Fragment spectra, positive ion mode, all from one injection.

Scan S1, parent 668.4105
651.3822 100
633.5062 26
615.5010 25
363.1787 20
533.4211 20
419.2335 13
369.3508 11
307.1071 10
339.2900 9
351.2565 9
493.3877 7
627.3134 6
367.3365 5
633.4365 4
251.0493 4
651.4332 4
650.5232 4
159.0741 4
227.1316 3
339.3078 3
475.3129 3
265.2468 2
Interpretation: Tentative formulas, best first: C34H58N3O10+ (66% of fragment height). Retention 5.2 min.

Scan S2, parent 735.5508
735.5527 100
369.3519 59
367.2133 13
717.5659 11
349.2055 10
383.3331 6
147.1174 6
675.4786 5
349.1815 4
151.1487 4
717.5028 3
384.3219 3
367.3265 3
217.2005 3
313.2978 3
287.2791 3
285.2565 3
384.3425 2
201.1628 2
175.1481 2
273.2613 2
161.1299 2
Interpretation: By mass alone: 151.1487 C11H19+, 147.1174 C11H15+. Retention 5.2 min.

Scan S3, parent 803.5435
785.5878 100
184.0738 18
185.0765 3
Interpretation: Best ion formula, uncertain: C46H77NO8P+. What was isolated is the M+1 isotope of that ion. Retention 5.2 min.

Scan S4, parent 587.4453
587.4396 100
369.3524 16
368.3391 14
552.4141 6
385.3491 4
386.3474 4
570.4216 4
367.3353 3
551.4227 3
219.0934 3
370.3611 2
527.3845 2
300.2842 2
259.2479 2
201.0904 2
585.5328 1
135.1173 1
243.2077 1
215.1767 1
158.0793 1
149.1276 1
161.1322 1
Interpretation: Best ion formula, uncertain: C36H60NO5+. What was isolated is the M+1 isotope of that ion. Retention 5.2 min.

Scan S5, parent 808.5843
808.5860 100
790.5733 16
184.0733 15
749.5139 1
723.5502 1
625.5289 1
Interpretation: Likely formula C46H82NO8P ([M+H]+, ion C46H83NO8P+). A better scan would help confirm this. Retention 5.3 min.
Annotated peaks: 808.5860: precursor | 790.5733: C46H81NO7P+ (H2O lost) | 749.5139: C43H74O8P+ (C3H9N lost) | 184.0733: C5H15NO4P+

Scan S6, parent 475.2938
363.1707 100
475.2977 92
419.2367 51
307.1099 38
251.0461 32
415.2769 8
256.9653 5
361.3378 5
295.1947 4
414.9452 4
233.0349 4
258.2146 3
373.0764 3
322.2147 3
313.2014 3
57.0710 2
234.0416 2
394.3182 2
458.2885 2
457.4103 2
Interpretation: Tentatively bis(2,4-ditert-butylphenyl) hydrogen phosphate, CC(C)(C)c1ccc(OP(=O)(O)Oc2ccc(C(C)(C)C)cc2C(C)(C)C)c(C(C)(C)C)c1 (C28H43O4P, [M+H]+). Retention 5.8 min.
Annotated peaks: 475.2977: precursor | 419.2367: C24H36O4P+ (C4H8 lost) | 363.1707: C20H28O4P+ | 307.1099: C16H20O4P+ | 251.0461: C12H12O4P+
Candidates for C28H43O4P [M+H]+, with the chance of each: 57% bis(2,4-ditert-butylphenyl) hydrogen phosphate, CC(C)(C)c1ccc(OP(=O)(O)Oc2ccc(C(C)(C)C)cc2C(C)(C)C)c(C(C)(C)C)c1 | 43% other

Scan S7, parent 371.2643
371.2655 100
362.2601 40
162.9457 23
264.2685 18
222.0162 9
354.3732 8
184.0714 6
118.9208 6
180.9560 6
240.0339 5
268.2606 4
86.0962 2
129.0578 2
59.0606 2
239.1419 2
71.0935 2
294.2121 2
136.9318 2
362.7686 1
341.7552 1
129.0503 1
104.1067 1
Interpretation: By mass alone: 86.0962 C5H12N+, 59.0606 C2H7N2+. Retention 5.9 min.

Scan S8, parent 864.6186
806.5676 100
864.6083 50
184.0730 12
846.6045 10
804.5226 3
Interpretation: A weak lead: Hex2Cer 34:1;O2, C46H87NO13, [M+H]+. What was isolated is the M+2 isotope of that ion. Retention 5.9 min.

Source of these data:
Source: Rattus norvegicus
Run details: time: 52 weeks of diet; genotype: low capacity runner; feeding state: Fast; material: plasma; treatment: caloric restriction 40%; method: reversed phase LC-QTOF
Dataset: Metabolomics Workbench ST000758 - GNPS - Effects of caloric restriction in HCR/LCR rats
